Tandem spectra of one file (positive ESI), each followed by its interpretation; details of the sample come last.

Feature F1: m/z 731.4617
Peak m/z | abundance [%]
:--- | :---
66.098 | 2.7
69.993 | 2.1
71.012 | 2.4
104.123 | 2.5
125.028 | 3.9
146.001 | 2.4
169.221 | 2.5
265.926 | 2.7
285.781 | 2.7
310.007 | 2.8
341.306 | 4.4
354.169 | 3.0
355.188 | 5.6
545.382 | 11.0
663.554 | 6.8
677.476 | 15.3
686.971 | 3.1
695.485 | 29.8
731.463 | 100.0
Neutral losses: HCl to 695.485. By mass alone: 71.012 C3H3O2+. Retention time: 1413 s.

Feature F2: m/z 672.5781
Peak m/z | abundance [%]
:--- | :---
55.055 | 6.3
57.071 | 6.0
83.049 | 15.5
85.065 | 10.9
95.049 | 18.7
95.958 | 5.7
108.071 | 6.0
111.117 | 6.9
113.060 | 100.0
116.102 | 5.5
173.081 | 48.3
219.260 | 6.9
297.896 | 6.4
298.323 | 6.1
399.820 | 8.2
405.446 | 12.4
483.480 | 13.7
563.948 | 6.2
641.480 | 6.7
Ion C39H78NO7+, likely [M+NH4]+ of C39H74O7; structure open. Estimated probability 0.72. Retention time: 1419 s.
Fragment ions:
483.480 = C31H63O3+
405.446 = C29H57+
173.081 = C8H13O4+
113.060 = C6H9O2+
111.117 = C8H15+
95.049 = C6H7O+
85.065 = C5H9O+
83.049 = C5H7O+
57.071 = C4H9+
55.055 = C4H7+

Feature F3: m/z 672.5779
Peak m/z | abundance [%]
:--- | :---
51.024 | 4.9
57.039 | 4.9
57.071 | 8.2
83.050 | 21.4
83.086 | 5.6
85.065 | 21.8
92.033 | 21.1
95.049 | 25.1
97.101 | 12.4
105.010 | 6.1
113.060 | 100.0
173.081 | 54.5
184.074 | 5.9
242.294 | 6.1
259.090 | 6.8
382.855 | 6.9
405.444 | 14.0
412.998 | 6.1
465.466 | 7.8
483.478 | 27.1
Ion C39H78NO7+, likely [M+NH4]+ of C39H74O7; structure open. Estimated probability 0.72. Retention time: 1432 s.
Fragment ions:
483.478 = C31H63O3+
465.466 = C31H61O2+
405.444 = C29H57+
173.081 = C8H13O4+
113.060 = C6H9O2+
97.101 = C7H13+
95.049 = C6H7O+
85.065 = C5H9O+
83.086 = C6H11+
83.050 = C5H7O+
57.071 = C4H9+

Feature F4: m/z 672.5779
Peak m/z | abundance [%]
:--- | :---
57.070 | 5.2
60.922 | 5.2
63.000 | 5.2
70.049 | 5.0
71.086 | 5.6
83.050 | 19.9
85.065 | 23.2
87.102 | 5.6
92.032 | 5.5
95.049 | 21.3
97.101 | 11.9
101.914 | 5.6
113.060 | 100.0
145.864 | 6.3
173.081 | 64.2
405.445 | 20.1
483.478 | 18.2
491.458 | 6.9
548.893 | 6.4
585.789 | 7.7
Ion C39H78NO7+, likely [M+NH4]+ of C39H74O7; structure open. Estimated probability 0.73. Retention time: 1436 s.
Fragment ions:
483.478 = C31H63O3+
405.445 = C29H57+
173.081 = C8H13O4+
113.060 = C6H9O2+
97.101 = C7H13+
95.049 = C6H7O+
85.065 = C5H9O+
83.050 = C5H7O+
71.086 = C5H11+
57.070 = C4H9+

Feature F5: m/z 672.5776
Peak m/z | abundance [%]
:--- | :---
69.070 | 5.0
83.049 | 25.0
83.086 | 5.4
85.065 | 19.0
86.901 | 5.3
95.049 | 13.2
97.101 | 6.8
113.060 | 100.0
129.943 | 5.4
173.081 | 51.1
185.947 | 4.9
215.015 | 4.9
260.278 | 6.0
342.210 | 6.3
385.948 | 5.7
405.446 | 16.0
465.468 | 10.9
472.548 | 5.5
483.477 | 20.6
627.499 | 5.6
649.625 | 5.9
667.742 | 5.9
Ion C39H78NO7+, likely [M+NH4]+ of C39H74O7; structure open. Estimated probability 0.72. Retention time: 1445 s.
Fragment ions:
483.477 = C31H63O3+
465.468 = C31H61O2+
405.446 = C29H57+
173.081 = C8H13O4+
113.060 = C6H9O2+
97.101 = C7H13+
95.049 = C6H7O+
85.065 = C5H9O+
83.086 = C6H11+
83.049 = C5H7O+
69.070 = C5H9+

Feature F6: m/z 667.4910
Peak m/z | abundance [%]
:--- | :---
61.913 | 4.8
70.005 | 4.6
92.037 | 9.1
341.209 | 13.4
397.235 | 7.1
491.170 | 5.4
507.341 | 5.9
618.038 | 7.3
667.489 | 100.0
Tentative composition C40H68NaO6+. Retention time: 1472 s.

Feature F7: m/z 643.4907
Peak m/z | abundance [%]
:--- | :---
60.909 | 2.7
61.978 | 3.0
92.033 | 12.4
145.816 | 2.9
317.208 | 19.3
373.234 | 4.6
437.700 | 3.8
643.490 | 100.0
Tentative composition C38H68NaO6+. Retention time: 1485 s.

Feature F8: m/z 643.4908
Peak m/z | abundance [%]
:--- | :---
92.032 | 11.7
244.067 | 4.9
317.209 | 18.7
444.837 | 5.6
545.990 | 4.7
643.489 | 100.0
Tentative composition C38H68NaO6+. Retention time: 1493 s.

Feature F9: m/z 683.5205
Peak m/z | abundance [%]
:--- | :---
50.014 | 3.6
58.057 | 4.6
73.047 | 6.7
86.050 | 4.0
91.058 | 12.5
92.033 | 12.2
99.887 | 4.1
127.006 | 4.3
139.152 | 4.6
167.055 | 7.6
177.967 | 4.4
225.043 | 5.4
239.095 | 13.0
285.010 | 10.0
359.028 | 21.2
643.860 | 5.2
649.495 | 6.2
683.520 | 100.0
Reads as siloxane background ion. This scan alone may not settle the call. Estimated probability 0.93. Retention time: 1506 s.

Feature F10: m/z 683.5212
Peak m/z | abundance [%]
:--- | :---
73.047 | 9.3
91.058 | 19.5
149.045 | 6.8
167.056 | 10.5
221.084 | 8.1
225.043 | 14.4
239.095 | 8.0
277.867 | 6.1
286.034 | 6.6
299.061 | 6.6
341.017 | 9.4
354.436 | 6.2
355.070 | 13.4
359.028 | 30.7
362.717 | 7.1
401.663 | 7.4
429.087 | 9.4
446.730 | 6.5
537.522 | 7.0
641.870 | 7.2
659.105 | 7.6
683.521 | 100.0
Reads as siloxane background ion. This scan alone may not settle the call. Estimated probability 0.93. Retention time: 1511 s.

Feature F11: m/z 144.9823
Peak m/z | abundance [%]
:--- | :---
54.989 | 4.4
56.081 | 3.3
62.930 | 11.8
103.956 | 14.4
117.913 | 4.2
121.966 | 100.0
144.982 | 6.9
Reads as inorganic or metal-containing ion. Estimated probability 0.80. Retention time: 1513 s.

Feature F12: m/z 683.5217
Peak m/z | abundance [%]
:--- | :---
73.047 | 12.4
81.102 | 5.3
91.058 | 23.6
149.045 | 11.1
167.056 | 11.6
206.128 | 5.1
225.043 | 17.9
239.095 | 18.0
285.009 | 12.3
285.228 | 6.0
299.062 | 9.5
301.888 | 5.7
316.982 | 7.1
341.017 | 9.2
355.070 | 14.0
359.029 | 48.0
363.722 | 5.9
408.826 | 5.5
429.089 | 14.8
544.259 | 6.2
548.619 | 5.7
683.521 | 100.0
Reads as siloxane background ion. Estimated probability 0.95. Retention time: 1515 s.

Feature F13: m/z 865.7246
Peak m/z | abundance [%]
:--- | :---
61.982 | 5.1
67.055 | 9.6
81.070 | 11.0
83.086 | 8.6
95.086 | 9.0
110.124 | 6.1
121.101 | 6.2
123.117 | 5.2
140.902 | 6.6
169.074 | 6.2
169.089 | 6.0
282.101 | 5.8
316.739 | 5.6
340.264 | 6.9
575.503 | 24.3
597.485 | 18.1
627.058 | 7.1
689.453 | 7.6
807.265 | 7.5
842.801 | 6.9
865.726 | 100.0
By mass alone: 123.117 C9H15+, 121.101 C9H13+, 95.086 C7H11+, 83.086 C6H11+, 81.070 C6H9+, 67.055 C5H7+. Retention time: 1517 s.

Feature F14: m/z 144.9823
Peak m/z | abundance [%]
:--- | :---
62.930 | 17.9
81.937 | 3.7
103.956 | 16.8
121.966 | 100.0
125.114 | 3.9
Reads as inorganic or metal-containing ion. Estimated probability 0.80. Retention time: 1517 s.

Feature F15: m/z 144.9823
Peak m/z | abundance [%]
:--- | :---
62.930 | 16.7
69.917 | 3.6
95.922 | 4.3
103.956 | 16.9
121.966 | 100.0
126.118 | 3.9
Reads as inorganic or metal-containing ion. Estimated probability 0.80. Retention time: 1524 s.

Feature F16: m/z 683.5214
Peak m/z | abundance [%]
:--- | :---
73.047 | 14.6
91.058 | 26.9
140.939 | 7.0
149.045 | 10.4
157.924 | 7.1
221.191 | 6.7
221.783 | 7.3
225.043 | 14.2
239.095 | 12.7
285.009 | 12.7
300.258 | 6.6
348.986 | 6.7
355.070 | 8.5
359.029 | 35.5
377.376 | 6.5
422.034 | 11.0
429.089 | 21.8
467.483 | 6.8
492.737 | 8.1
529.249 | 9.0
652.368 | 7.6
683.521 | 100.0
Reads as siloxane background ion. This scan alone may not settle the call. Estimated probability 0.93. Retention time: 1525 s.

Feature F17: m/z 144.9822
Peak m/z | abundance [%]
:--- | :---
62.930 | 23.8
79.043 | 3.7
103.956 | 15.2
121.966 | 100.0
Reads as inorganic or metal-containing ion. Estimated probability 0.80. Retention time: 1531 s.

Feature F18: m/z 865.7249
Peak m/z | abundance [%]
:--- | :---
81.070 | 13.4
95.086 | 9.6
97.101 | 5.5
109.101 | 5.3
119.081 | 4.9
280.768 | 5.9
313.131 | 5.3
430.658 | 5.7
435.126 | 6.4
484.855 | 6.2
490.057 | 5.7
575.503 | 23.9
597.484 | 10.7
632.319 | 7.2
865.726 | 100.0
Tentative composition C54H98NaO6+. This scan alone may not settle the call. Retention time: 1534 s.

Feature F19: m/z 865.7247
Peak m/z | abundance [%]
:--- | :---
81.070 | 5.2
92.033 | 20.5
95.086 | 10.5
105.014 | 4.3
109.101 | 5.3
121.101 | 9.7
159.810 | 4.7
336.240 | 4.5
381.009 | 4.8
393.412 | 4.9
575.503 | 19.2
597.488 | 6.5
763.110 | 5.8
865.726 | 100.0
Tentative composition C54H98NaO6+. This scan alone may not settle the call. Estimated probability 0.70. Retention time: 1538 s.
Fragment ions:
865.726 = precursor
121.101 = C9H13+
109.101 = C8H13+
95.086 = C7H11+
81.070 = C6H9+

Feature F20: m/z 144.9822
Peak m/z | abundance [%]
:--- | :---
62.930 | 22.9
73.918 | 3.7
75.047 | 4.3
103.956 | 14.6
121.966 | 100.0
Reads as inorganic or metal-containing ion. Estimated probability 0.80. Retention time: 1543 s.

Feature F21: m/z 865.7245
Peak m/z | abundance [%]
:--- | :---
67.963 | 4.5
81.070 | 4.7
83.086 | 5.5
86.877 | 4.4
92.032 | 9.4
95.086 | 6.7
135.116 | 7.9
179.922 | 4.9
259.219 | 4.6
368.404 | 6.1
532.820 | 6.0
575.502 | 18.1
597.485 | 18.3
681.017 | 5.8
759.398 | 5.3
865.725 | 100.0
Ion C54H98NaO6+, likely [M+Na]+ of C54H98O6; structure open. Estimated probability 0.71. Retention time: 1544 s.
Fragment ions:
865.725 = precursor
597.485 = C37H66NaO4+
135.116 = C10H15+
95.086 = C7H11+
83.086 = C6H11+
81.070 = C6H9+

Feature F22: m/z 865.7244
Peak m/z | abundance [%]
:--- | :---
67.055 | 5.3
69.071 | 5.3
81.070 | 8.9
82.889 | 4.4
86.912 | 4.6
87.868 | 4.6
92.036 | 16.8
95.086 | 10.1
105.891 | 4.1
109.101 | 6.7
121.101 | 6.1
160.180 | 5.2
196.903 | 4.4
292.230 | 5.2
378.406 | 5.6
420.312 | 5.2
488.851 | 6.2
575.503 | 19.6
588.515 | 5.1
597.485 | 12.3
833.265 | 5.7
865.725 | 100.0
Tentative composition C54H98NaO6+. This scan alone may not settle the call. Retention time: 1549 s.

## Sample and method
Species: Caenorhabditis elegans
MS platform: Q Exactive HF
This injection: strain: N2 (wild type); genotype: wild type; method: positive mode, MS2 top10; material: worm body (endo-metabolome)
Data set: Serotonin biosynthesis and metabolism in C. elegans
Repository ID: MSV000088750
